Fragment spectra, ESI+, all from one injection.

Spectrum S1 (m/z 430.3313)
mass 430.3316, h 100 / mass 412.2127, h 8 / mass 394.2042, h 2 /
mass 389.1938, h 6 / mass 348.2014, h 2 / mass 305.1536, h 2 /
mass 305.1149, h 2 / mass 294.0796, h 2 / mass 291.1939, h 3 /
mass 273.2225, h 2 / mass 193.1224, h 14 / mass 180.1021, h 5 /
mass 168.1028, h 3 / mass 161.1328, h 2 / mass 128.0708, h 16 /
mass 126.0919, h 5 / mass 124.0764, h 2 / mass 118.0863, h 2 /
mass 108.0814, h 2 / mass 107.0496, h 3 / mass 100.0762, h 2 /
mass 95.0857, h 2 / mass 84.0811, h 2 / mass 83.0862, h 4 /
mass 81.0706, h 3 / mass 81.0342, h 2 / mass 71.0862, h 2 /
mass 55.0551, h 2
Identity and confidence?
Tentative composition C27H44NO3+. Confidence 0.88. tR 3.5 min.
Annotated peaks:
55.0551 = C4H7+
71.0862 = C5H11+
81.0342 = C5H5O+
81.0706 = C6H9+
83.0862 = C6H11+
84.0811 = C5H10N+
95.0857 = C7H11+
100.0762 = C5H10NO+
107.0496 = C7H7O+
108.0814 = C7H10N+
118.0863 = C5H12NO2+
124.0764 = C7H10NO+
126.0919 = C7H12NO+
128.0708 = C6H10NO2+
161.1328 = C12H17+
168.1028 = C9H14NO2+
180.1021 = C10H14NO2+
193.1224 = C12H17O2+
273.2225 = C19H29O+
430.3316 = C27H44NO3+ (precursor)

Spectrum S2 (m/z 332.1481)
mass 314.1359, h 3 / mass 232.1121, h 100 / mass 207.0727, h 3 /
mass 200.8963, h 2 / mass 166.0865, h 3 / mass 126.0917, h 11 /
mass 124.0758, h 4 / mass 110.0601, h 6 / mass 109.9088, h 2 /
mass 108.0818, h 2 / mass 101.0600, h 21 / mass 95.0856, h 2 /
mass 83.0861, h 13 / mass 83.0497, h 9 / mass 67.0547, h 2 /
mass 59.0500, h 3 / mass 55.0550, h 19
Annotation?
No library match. Tentative formulas, best first: C18H22NO5+, score 0.90. If right, neutral C18H21NO5, [M+H]+. If C18H22NO5+: fragment formulas: 232.1121 C17H14N+, 126.0917 C7H12NO+, 124.0758 C7H10NO+, 110.0601 C6H8NO+, 101.0600 C5H9O2+, 83.0861 C6H11+, 83.0497 C5H7O+, 55.0550 C4H7+. tR 3.4 min.

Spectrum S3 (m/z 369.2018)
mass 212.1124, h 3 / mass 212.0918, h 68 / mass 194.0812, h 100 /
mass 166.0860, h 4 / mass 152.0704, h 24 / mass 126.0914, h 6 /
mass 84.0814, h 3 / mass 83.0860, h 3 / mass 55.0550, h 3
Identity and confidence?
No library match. Tentative formulas, best first: C18H29N2O6+, score 0.62. If right, neutral C18H28N2O6, [M+H]+. If C18H29N2O6+: assigned ions: 212.0918 C10H14NO4+, 194.0812 C10H12NO3+, 166.0860 C9H12NO2+, 152.0704 C8H10NO2+, 126.0914 C7H12NO+. tR 3.2 min.

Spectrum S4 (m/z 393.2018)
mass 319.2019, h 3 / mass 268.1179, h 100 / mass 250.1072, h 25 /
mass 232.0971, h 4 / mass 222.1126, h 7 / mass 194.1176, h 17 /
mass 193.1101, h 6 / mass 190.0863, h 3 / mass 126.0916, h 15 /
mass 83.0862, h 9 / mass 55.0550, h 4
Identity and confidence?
Tentative composition C20H29N2O6+. Confidence 0.78. tR 3.3 min.
Annotated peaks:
55.0550 = C4H7+
83.0862 = C6H11+
126.0916 = C7H12NO+
194.1176 = C11H16NO2+
222.1126 = C12H16NO3+
250.1072 = C13H16NO4+
268.1179 = C13H18NO5+

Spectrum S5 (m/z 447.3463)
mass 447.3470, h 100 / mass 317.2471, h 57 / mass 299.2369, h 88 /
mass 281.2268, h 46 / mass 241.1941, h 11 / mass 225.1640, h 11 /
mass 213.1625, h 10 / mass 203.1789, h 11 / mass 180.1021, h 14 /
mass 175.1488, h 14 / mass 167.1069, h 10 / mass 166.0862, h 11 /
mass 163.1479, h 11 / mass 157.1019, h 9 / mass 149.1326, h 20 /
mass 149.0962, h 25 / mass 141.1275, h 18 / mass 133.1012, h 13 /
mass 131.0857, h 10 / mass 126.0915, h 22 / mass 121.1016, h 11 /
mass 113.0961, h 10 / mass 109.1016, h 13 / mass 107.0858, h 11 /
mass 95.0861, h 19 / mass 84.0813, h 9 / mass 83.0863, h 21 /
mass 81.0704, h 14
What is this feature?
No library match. No formula scored well. Low-mass fragments fit 163.1479 C12H19+, 157.1019 C12H13+, 149.1326 C11H17+, 149.0962 C10H13O+, 141.1275 C9H17O+, 133.1012 C10H13+, 131.0857 C10H11+, 126.0915 C7H12NO+, 121.1016 C9H13+, 113.0961 C7H13O+, 109.1016 C8H13+, 107.0858 C8H11+, 95.0861 C7H11+, 84.0813 C5H10N+, 83.0863 C6H11+, 81.0704 C6H9+. tR 3.2 min.

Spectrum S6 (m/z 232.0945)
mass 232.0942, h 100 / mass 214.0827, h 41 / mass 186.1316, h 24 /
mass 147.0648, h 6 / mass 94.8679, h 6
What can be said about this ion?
The ion is C11H15NNaO3+. Another ion of the same compound would help confirm this. tR 3.3 min.

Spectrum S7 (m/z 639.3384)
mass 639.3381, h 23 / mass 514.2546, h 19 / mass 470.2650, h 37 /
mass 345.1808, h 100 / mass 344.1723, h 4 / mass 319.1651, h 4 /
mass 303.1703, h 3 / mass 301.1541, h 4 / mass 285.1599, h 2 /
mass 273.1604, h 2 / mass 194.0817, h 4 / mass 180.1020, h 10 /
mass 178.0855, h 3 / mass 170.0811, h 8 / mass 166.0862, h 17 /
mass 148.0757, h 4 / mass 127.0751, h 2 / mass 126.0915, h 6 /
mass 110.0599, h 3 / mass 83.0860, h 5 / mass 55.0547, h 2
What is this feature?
C34H47N4O8+; most likely C34H46N4O8 as [M+H]+. No structure assigned. Confidence 0.88. tR 3.3 min.
Annotated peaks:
83.0860 = C6H11+
126.0915 = C7H12NO+
166.0862 = C9H12NO2+
170.0811 = C8H12NO3+
180.1020 = C10H14NO2+
319.1651 = C17H23N2O4+
345.1808 = C19H25N2O4+
470.2650 = C26H36N3O5+
514.2546 = C27H36N3O7+
639.3381 = C34H47N4O8+ (precursor)

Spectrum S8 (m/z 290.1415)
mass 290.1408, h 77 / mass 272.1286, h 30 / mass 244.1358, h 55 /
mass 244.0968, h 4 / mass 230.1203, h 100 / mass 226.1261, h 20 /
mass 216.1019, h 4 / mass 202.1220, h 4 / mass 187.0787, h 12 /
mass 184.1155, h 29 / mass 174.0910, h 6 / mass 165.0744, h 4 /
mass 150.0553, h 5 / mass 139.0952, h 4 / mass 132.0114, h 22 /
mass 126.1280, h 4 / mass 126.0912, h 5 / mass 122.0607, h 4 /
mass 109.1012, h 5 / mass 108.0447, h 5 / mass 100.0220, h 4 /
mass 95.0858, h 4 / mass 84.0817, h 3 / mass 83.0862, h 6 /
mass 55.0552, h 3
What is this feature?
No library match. No formula scored well. Precursor loses CH2O2 to 244.1358, C2H4O2 to 230.1203, CH2O2 + H2O to 226.1261. Low-mass fragments fit 109.1012 C8H13+, 83.0862 C6H11+. tR 3.1 min.

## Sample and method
Organism: Homo sapiens
Acquired on: Q Exactive
Study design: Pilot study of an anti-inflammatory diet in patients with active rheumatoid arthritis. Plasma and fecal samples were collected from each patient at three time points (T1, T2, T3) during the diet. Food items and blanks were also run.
Sample: method: C18 reverse phase, ESI positive, Q Exactive; extract: methanol-water (1:1); treatment: anti-inflammatory diet; clinical group: rheumatoid arthritis; material: feces; time: visit T3
Data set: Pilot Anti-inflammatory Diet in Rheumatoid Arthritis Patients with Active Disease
Keywords: rheumatoid arthritis, diet
